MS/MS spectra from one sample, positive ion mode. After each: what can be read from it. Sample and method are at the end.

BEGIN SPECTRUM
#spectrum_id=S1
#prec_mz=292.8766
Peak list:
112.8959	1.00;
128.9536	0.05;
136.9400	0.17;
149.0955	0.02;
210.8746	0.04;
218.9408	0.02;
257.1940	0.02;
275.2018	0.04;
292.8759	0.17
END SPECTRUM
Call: Likely salt cluster ion: C2H6O6ClPNaK2+. Confidence 0.95. tR 0.5 min.

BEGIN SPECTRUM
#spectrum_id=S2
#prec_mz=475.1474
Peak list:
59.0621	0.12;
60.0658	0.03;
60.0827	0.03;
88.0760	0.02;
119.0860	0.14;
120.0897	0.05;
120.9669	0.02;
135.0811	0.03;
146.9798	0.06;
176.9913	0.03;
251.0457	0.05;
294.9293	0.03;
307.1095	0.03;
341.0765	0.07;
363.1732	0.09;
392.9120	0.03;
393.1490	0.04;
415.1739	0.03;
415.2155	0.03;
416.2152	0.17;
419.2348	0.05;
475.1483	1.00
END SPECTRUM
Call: Low-mass fragments fit 135.0811 C9H11O+, 119.0860 C9H11+, 88.0760 C4H10NO+. No confident formula. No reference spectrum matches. tR 0.6 min.

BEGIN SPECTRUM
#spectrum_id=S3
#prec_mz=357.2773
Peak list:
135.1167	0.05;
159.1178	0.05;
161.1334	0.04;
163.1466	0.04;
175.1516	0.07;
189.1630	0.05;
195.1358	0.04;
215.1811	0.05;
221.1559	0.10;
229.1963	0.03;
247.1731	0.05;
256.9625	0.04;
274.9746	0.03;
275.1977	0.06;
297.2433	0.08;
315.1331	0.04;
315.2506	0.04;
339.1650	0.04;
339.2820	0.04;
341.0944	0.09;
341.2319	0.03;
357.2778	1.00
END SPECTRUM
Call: Low-mass fragments fit 161.1334 C12H17+, 159.1178 C12H15+, 135.1167 C10H15+. No confident formula. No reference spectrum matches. tR 0.6 min.

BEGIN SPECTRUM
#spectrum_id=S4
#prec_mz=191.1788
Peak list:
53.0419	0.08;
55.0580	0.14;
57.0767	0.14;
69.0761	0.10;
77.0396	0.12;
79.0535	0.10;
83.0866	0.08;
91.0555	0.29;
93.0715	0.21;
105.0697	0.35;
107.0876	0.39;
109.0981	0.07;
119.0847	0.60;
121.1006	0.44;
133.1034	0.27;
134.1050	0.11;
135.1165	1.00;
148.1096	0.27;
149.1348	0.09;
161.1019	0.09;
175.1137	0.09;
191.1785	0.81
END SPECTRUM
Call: Ion formula probably C14H23+. This ion alone may not settle the call. Confidence 0.75. tR 0.8 min.
Assigned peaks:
  77.0396 = C6H5+
  79.0535 = C6H7+
  83.0866 = C6H11+
  105.0697 = C8H9+ (loss of C6H14)
  119.0847 = C9H11+ (loss of C5H12)
  121.1006 = C9H13+ (loss of C5H10)
  135.1165 = C10H15+ (loss of C4H8)
  191.1785 = C14H23+ precursor

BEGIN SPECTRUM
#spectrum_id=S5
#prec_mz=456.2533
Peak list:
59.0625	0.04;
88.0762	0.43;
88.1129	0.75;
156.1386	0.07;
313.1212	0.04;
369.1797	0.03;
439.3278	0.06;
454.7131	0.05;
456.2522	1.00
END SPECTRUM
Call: Low-mass fragments fit 88.1129 C5H14N+, 88.0762 C4H10NO+. Formula candidates: C30H34NO3+ (70% of fragment height). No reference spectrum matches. tR 0.9 min.

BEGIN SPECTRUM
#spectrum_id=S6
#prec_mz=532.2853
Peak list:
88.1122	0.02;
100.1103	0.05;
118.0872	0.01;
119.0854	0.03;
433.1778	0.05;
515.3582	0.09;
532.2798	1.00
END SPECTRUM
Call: Low-mass fragments fit 119.0854 C9H11+, 118.0872 C5H12NO2+, 88.1122 C5H14N+. No confident formula. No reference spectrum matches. tR 1.1 min.

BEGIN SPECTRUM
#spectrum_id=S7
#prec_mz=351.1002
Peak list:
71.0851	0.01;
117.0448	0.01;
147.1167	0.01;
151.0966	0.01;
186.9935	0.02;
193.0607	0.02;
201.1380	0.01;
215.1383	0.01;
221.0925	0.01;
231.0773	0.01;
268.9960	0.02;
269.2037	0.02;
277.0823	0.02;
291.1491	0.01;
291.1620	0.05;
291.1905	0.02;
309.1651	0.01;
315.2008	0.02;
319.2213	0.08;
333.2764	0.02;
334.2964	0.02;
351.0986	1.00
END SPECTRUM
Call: Composition C19H20KO4+; not identified further. This ion alone may not settle the call. tR 1.2 min.

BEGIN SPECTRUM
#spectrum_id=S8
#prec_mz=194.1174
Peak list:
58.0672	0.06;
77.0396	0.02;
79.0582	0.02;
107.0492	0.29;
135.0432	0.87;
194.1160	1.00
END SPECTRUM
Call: [M]+ of C11H16NO2; a weak lead is (4-carboxyphenyl)methyl-trimethylazanium, C[N+](C)(C)Cc1ccc(C(=O)O)cc1 or something close to it. Confidence 0.52. tR 1.3 min.
Assigned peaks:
  107.0492 = C7H7O+ (loss of C4H9NO)
  135.0432 = C8H7O2+ (loss of C3H9N)
  194.1160 = C11H16NO2+ precursor
Candidates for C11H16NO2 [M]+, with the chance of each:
  (4-carboxyphenyl)methyl-trimethylazanium, C[N+](C)(C)Cc1ccc(C(=O)O)cc1, p=34%
  (3-carboxyphenyl)methyl-trimethylazanium, C[N+](C)(C)Cc1cccc(C(=O)O)c1, p=6%
  not listed, p=60%

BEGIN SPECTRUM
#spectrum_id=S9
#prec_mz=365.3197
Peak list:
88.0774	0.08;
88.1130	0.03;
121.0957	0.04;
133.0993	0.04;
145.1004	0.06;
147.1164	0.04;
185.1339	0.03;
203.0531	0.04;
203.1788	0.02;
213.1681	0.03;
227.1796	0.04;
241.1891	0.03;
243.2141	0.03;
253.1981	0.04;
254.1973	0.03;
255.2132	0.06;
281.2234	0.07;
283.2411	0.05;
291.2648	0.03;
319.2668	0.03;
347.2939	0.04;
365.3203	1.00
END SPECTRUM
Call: Ion formula probably C27H41+. This ion alone may not settle the call. tR 1.3 min.

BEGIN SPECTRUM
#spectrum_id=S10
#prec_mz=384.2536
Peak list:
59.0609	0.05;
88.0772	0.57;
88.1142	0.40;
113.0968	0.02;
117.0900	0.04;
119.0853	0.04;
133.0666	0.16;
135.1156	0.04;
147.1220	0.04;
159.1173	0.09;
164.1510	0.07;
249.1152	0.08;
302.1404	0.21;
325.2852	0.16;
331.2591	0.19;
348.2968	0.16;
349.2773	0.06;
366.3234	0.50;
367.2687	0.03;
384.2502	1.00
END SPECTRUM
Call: Ion formula probably C24H34NO3+. tR 1.3 min.

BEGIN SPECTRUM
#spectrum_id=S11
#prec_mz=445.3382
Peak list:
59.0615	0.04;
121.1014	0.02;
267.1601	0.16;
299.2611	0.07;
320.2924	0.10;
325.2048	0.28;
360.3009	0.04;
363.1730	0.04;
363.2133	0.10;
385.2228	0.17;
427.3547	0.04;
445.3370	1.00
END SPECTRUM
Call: Low-mass fragments fit 121.1014 C9H13+, 59.0615 C2H7N2+. No confident formula. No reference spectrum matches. tR 1.4 min.

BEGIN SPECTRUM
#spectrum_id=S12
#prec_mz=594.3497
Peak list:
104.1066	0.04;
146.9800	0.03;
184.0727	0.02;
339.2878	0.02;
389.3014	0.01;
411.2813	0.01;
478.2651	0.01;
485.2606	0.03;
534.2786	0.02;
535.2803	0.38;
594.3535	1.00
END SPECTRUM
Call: Probably LPC 22:4, C30H54NO7P, as [M+Na]+. Confidence 0.88. tR 1.8 min.
Assigned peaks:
  104.1066 = C5H14NO+
  485.2606 = C23H43NaO7P+
  535.2803 = C27H45NaO7P+ (loss of C3H9N)
  594.3535 = C30H54NNaO7P+ precursor

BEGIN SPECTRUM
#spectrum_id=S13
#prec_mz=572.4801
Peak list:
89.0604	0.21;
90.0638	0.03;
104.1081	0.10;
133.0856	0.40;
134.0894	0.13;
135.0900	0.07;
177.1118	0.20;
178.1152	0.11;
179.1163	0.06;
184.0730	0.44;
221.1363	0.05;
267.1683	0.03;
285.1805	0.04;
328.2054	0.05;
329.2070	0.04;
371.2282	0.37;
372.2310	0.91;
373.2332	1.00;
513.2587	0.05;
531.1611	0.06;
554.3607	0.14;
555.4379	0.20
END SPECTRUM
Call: Low-mass fragments fit 104.1081 C5H14NO+, 89.0604 C4H9O2+. Commonly read as 89.0604 (polyethylene glycol unit), though other structures fit. No confident formula. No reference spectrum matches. tR 2.0 min.

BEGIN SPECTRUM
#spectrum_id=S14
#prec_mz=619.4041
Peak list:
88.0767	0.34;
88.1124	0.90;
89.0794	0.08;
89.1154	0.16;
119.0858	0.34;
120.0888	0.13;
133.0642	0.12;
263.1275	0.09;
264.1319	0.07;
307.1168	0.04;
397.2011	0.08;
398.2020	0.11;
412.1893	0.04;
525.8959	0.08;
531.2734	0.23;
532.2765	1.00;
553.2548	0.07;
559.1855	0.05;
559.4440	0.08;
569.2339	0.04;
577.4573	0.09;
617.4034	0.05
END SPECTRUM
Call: Low-mass fragments fit 119.0858 C9H11+, 88.1124 C5H14N+, 88.0767 C4H10NO+. No confident formula. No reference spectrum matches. tR 2.2 min.

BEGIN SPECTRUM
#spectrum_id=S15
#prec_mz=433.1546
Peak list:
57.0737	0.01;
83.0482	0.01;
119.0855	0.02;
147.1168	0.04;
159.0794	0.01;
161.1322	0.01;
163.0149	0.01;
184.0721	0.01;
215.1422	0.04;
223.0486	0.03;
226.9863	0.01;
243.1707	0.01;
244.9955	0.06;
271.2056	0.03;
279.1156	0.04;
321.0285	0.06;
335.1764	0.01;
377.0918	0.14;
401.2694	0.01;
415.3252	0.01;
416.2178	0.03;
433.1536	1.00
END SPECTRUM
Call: Precursor loses C4H8 to 377.0918. Low-mass fragments fit 161.1322 C12H17+, 147.1168 C11H15+, 119.0855 C9H11+. No confident formula. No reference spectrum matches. tR 3.0 min.

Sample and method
Organism: Ovis aries
Dose: high
Treatment: gestational BPA
Material: plasma
Title: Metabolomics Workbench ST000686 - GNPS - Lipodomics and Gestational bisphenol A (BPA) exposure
